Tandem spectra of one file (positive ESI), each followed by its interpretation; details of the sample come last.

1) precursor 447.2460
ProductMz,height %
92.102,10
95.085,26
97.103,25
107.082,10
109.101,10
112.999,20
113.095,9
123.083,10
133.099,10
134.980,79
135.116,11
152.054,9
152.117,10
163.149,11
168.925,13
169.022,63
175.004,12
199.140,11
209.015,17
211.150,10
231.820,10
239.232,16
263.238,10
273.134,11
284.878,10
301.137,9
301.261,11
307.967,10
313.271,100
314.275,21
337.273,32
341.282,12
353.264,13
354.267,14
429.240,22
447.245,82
Best ion formula, uncertain: C20H41NaO7P+. This scan alone may not settle the call. Retention 576 s.

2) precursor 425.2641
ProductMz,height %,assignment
95.084,4,
97.101,2,
109.099,6,C8H13+
112.999,57,CH6O4P+
123.114,3,
135.115,2,
149.975,2,
169.025,85,C4H10O5P+
170.029,7,
187.035,10,C4H12O6P+
221.225,2,
239.235,7,C16H31O+ (loss of C4H11O6P)
257.244,7,
313.272,100,C19H37O3+ (loss of CH5O4P)
314.275,25,
315.281,4,
321.208,2,
[M+H]+ of C20H41O7P; a weak lead is CCCCCCCCCCCCCCCC(=O)OCC(O)COP(=O)(O)OC or something close to it. Confidence 0.61. Retention 584 s.
Candidates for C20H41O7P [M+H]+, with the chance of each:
CCCCCCCCCCCCCCCC(=O)OCC(O)COP(=O)(O)OC: 61%
CCCCCCCCCCCCCCCC(=O)OC(CO)COP(=O)(O)OC (in silico): 5%
other: 34%

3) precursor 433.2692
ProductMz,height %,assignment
94.988,10,CH4O3P+
106.112,5,
109.984,6,
111.981,6,
112.999,61,CH6O4P+
115.956,6,
119.083,8,
121.102,6,
125.087,6,
141.966,5,
143.065,5,
151.019,6,
155.984,6,
162.017,6,
163.146,7,C12H19+
164.011,5,
167.039,5,
169.025,100,C4H10O5P+
170.028,7,
171.028,5,
178.984,5,
182.034,5,
189.002,5,
191.104,6,C12H15O2+
213.012,5,
227.063,5,
237.162,5,C18H21+ (loss of C4H21O6P)
243.050,6,
245.048,10,
247.206,6,
259.059,6,
269.823,5,
280.080,6,
315.183,6,
323.257,10,C20H35O3+ (loss of C2H7O3P)
373.110,5,
Best ion formula, uncertain: C22H42O6P+. This scan alone may not settle the call. Confidence 0.77. Retention 588 s.
Candidates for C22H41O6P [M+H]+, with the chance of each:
CCCCCCCCC=CCCCCCCCC(=O)OCC1COP(=O)(OC)O1: 10%
CCCCCCCCC=CCCCCCCCC(=O)OC1CP(=O)(O)OCC1O: 4%
CCCCCCCCC=CCCCCCCCC(=O)OC1COP(=O)(O)CC1O: 3%
other: 83%

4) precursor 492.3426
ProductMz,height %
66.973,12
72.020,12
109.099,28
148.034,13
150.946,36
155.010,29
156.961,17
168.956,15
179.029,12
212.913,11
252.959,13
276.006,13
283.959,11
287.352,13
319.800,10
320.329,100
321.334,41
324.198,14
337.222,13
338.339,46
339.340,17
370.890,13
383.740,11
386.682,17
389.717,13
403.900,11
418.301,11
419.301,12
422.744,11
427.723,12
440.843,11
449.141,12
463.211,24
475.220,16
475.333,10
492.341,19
Tentatively the lipid LPE O-20:2 (C25H50NO6P, [M+H]+). Some main peaks are unassigned, so the spectrum may be mixed. Retention 590 s.

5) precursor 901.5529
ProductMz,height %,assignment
112.998,11,CH6O4P+
121.101,2,
169.024,87,C4H10O5P+
170.028,8,
187.034,12,C4H12O6P+
265.248,4,
339.287,100,C21H39O3+
340.290,22,
340.344,3,
341.297,4,
433.268,34,
434.271,3,
447.247,4,
473.261,4,
474.260,3,
Best ion formula, uncertain: C44H87O14P2+. This ion alone may not settle the call. Confidence 0.74. Retention 592 s.

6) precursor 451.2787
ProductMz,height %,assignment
94.987,2,
95.085,2,
107.085,2,
109.100,3,
111.078,2,
111.115,2,
112.999,62,CH6O4P+
121.099,6,C9H13+
135.115,5,C10H15+
149.130,5,
153.127,2,
163.145,2,
169.025,95,C4H10O5P+
170.029,4,
187.035,12,C4H12O6P+
247.239,3,
265.250,5,C18H33O+ (loss of C4H11O6P)
339.288,100,C21H39O3+ (loss of CH5O4P)
340.291,19,
341.292,3,
[M+H]+ of C22H43O7P; a weak lead is CCCCCCCCC=CCCCCCCCC(=O)OCC(O)COP(=O)(O)OC or something close to it. Confidence 0.53. Retention 593 s.
Candidates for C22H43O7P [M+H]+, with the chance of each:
CCCCCCCCC=CCCCCCCCC(=O)OCC(O)COP(=O)(O)OC: 53%
CCCCCCCCC=CCCCCCCCC(=O)OC(CO)COP(=O)(O)OC: 8%
other: 39%

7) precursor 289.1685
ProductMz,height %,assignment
106.064,3,
167.073,3,
168.078,3,
180.080,5,C13H10N+ (loss of C7H11N)
181.085,3,
182.094,10,
183.102,12,
184.105,2,
197.106,21,C13H13N2+ (loss of C7H8)
198.114,100,
199.117,13,
200.120,2,
289.167,17,C20H21N2+ (precursor)
Tentatively DTPD, Cc1ccccc1Nc1ccc(Nc2ccccc2C)cc1 (C20H20N2, [M+H]+). Class: Benzene and substituted derivatives. Confidence 0.68. Retention 594 s.
Candidates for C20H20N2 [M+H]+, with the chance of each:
DTPD, Cc1ccccc1Nc1ccc(Nc2ccccc2C)cc1: 68%
1-N,4-N-bis(4-methylphenyl)benzene-1,4-diamine, Cc1ccc(Nc2ccc(Nc3ccc(C)cc3)cc2)cc1: 8%
1-N,4-N-bis(3-methylphenyl)benzene-1,4-diamine, Cc1cccc(Nc2ccc(Nc3cccc(C)c3)cc2)c1: 3%
other: 21%

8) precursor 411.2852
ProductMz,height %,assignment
51.972,9,
94.988,13,CH4O3P+
95.994,7,
97.097,6,
98.961,7,
112.999,100,CH6O4P+
114.000,6,
114.093,6,
115.002,8,
121.098,6,
130.998,6,
136.060,9,
137.008,7,
138.137,8,
141.952,8,
141.967,6,
169.024,68,C4H10O5P+
169.060,6,
170.027,13,
173.082,9,
173.990,8,
202.099,7,
236.120,7,
236.847,6,
251.063,6,
260.065,9,
275.822,8,
289.131,8,
297.194,8,
333.146,7,
345.223,7,
349.105,6,
358.207,7,
359.917,6,
370.822,6,
403.781,7,
[M+H]+ of C20H43O6P; a weak lead is mlpa(O-16:0), CCCCCCCCCCCCCCCCOCC(O)COP(=O)(O)OC or something close to it. Confidence 0.50. Retention 598 s.
Candidates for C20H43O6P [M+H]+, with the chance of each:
mlpa(O-16:0), CCCCCCCCCCCCCCCCOCC(O)COP(=O)(O)OC: 40%
2,3-dioctoxypropyl methyl hydrogen phosphate, CCCCCCCCOCC(COP(=O)(O)OC)OCCCCCCCC: 12%
other: 48%

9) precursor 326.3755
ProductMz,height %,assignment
84.001,3,
109.098,3,
133.111,2,
136.155,3,
152.999,3,
154.127,4,
167.006,2,
180.864,3,
184.204,4,C12H26N+ (loss of C10H22)
184.931,3,
185.212,2,
186.219,45,C12H28N+ (loss of C10H20)
187.226,6,
187.875,3,
193.878,3,
204.932,3,
206.037,2,
212.875,3,
213.041,2,
215.886,4,
216.885,3,
217.958,3,
218.983,3,
229.014,3,
230.941,3,
232.859,3,
233.898,7,
243.886,2,
245.876,4,
258.097,3,
261.889,4,
269.973,3,
280.866,3,
309.301,3,
313.972,3,
326.377,100,C22H48N+ (precursor)
[M]+ of C22H48N; a weak lead is Didecyl-dimethylammonium, CCCCCCCCCC[N+](C)(C)CCCCCCCCCC or something close to it. Confidence 0.58. Retention 610 s.
Candidates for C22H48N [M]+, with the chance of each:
Didecyl-dimethylammonium, CCCCCCCCCC[N+](C)(C)CCCCCCCCCC: 58%
other: 42%

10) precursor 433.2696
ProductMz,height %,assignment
60.019,3,
82.970,3,
95.083,5,
107.087,3,
109.099,6,
112.999,78,CH6O4P+
113.110,3,
114.002,6,
121.097,4,
121.867,4,
123.114,3,
123.136,4,
136.060,3,
139.015,3,
151.146,5,
158.992,3,
161.133,4,
163.147,3,
165.036,4,
169.024,100,C4H10O5P+
170.025,4,
172.995,3,
174.985,3,
185.924,3,
187.037,5,
196.888,3,
206.077,3,
209.125,3,
224.906,3,
241.072,4,
282.999,3,
288.138,3,
350.703,3,
431.250,10,
431.292,4,
433.272,3,C22H42O6P+ (precursor)
Best ion formula, uncertain: C22H42O6P+. This scan alone may not settle the call. Confidence 0.76. Retention 622 s.
Candidates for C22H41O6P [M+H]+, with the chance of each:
CCCCCCCCC=CCCCCCCCC(=O)OCC1COP(=O)(OC)O1: 15%
other: 85%

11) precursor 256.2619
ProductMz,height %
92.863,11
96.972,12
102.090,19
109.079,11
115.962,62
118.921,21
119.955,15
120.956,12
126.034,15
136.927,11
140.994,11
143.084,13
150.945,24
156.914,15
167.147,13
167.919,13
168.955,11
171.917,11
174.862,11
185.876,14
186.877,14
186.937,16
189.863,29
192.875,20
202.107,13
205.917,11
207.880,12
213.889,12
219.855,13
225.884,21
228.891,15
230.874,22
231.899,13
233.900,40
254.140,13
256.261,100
Best ion formula, uncertain: C16H34NO+. This scan alone may not settle the call. Some main peaks are unassigned, so the spectrum may be mixed. Retention 629 s.

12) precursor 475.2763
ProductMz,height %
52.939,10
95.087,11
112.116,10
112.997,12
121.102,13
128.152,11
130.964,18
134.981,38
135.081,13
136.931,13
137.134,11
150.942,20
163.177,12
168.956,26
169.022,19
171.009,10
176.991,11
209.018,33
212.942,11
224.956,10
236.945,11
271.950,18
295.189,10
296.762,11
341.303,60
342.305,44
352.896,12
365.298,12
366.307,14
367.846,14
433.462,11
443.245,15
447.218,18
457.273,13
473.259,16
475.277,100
Ion formula C22H45NaO7P+; adduct and structure open. This scan alone may not settle the call. Retention 630 s.

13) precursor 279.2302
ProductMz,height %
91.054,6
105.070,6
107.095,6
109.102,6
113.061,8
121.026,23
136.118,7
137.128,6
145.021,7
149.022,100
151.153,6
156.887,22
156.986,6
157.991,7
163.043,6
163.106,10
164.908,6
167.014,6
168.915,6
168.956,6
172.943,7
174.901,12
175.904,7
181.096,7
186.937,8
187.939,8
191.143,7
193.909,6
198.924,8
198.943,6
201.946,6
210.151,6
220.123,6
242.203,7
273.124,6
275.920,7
Ion formula C18H31O2+; adduct and structure open. This scan alone may not settle the call. Some main peaks are unassigned, so the spectrum may be mixed. Retention 634 s.

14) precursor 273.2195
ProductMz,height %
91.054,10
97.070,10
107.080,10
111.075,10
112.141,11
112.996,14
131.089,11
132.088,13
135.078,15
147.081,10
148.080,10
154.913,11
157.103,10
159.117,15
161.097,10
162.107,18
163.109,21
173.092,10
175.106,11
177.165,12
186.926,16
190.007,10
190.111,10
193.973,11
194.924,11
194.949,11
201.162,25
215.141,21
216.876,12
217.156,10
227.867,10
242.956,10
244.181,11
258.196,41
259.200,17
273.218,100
Best ion formula, uncertain: C19H29O+. Retention 636 s.

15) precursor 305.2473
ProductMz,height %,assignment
93.070,27,C7H9+
97.102,12,C7H13+
105.070,14,C8H9+
105.087,14,
107.085,39,C8H11+ (loss of C12H22O2)
109.101,32,C8H13+ (loss of C12H20O2)
121.101,62,C9H13+ (loss of C11H20O2)
133.100,19,C10H13+ (loss of C10H20O2)
135.118,48,
136.121,13,
137.133,16,C10H17+ (loss of C10H16O2)
145.099,14,
147.116,28,C11H15+ (loss of C9H18O2)
149.131,49,C11H17+ (loss of C9H16O2)
150.138,19,
151.111,20,C10H15O+ (loss of C10H18O)
161.132,42,C12H17+ (loss of C8H16O2)
163.148,37,C12H19+ (loss of C8H14O2)
175.148,47,C13H19+ (loss of C7H14O2)
176.149,17,
177.162,58,C13H21+ (loss of C7H12O2)
178.164,22,
181.120,13,C11H17O2+ (loss of C9H16)
187.146,16,C14H19+ (loss of C6H14O2)
189.165,25,
197.135,13,
203.181,18,
205.186,14,
213.161,12,
222.923,11,
243.214,13,
259.243,100,
260.247,23,
269.270,13,
287.232,14,
288.244,15,
Ion formula C20H33O2+; adduct and structure open. Confidence 1.00. Retention 649 s.

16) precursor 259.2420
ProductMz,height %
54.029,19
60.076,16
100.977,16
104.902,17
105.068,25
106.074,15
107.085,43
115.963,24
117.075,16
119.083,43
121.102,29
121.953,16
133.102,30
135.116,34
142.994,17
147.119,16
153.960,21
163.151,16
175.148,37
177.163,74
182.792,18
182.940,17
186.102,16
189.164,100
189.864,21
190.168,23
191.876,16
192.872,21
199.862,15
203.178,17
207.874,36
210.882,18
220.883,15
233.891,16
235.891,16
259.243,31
Best ion formula, uncertain: C19H31+. Some main peaks are unassigned, so the spectrum may be mixed. Retention 649 s.

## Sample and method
Sample origin: Homo sapiens
Instrument: maXis
Sample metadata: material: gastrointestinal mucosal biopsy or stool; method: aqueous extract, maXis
Data set: Human dataset
